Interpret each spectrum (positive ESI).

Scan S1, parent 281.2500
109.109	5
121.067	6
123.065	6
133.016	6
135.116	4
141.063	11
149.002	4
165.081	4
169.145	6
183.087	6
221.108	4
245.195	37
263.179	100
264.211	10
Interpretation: Best ion formula, uncertain: C18H33O2+. This scan alone may not settle the call. Much of the strong signal is not assigned to this ion. Retention 1090 s.

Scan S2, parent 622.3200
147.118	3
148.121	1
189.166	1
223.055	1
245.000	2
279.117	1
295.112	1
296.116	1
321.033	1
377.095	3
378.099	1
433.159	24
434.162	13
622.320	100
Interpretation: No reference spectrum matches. Formula candidates: C39H44NO6+ (96% of fragment height). Retention 1013 s.

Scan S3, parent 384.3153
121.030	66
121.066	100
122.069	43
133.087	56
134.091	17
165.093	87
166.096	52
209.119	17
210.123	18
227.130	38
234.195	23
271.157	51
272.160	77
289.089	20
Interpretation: C22H42NO4+; most likely C22H38O4 as [M+NH4]+. No structure assigned. Estimated probability 0.78. Retention 1011 s.
Annotated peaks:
121.030: C7H5O2+
121.066: C8H9O+
165.093: C10H13O2+
209.119: C12H17O3+
227.130: C12H19O4+

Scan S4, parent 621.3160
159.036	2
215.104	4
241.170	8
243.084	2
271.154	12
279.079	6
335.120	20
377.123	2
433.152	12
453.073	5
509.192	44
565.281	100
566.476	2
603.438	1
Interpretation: The ion is C33H51O7P2+. This scan alone may not settle the call. Retention 1132 s.

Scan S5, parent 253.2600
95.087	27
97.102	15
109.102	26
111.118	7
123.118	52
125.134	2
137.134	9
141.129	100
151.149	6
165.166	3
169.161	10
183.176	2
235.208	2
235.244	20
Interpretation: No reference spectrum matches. No formula scored well. Retention 1100 s.

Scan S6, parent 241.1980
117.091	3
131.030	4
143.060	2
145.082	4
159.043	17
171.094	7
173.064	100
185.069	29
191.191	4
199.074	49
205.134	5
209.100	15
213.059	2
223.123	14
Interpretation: The ion is C18H25+. This scan alone may not settle the call. Much of the strong signal is not assigned to this ion. Retention 1032 s.

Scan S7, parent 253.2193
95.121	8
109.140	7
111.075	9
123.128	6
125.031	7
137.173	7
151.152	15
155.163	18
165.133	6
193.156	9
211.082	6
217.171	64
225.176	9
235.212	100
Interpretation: The ion is C16H29O2+. This scan alone may not settle the call. Retention 993 s.

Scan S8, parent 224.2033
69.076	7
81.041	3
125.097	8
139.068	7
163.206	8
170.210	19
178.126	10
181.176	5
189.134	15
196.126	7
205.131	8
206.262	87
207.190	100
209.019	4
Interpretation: Best ion formula, uncertain: C14H26NO+. This scan alone may not settle the call. Much of the strong signal is not assigned to this ion. Retention 1126 s.

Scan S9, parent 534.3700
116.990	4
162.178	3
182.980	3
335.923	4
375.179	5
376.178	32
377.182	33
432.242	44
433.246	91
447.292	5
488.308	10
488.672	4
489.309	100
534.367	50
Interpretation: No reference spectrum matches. Formula candidates: C27H52NO9+ (77% of fragment height). Retention 1065 s.

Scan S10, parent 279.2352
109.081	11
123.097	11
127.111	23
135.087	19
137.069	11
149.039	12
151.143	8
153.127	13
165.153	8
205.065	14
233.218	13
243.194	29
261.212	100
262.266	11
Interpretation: The ion is C18H31O2+. This scan alone may not settle the call. Much of the strong signal is not assigned to this ion. Retention 1011 s.

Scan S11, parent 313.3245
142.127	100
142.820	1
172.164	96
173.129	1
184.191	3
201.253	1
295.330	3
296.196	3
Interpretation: The ion is C19H41N2O+. This scan alone may not settle the call. Much of the strong signal is not assigned to this ion. Retention 1054 s.

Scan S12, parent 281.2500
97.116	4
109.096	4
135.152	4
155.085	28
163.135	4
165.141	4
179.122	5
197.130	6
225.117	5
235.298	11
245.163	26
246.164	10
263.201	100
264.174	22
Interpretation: Best ion formula, uncertain: C18H33O2+. This scan alone may not settle the call. Much of the strong signal is not assigned to this ion. Retention 997 s.

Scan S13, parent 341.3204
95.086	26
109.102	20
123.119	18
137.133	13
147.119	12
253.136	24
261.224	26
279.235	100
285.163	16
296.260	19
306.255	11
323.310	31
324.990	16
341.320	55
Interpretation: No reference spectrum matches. Formula candidates: C20H41N2O2+ (44% of fragment height). Losses from the precursor: H2O to 323.310. Retention 1012 s.

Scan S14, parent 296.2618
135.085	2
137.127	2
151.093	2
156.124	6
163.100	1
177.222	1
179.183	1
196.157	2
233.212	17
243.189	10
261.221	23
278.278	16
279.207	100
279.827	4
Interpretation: Best ion formula, uncertain: C18H34NO2+. This scan alone may not settle the call. Much of the strong signal is not assigned to this ion. Retention 996 s.

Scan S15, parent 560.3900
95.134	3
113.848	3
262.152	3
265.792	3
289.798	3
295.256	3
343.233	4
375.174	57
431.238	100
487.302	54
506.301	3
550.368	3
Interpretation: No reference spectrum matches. Formula candidates: C33H55NO4P+ (75% of fragment height). Retention 1097 s.

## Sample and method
Organism: Mus musculus
MS platform: LTQ Orbitrap Velos
Preparation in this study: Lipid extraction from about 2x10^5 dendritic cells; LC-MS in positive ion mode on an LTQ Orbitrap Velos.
Material: dendritic cells
Method: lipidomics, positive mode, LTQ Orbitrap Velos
Treatment: West Nile virus wild type (WNV-NY)
Time: 12 h
Dataset: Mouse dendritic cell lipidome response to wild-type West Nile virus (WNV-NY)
Tags: omics, proteomics, West Nile virus
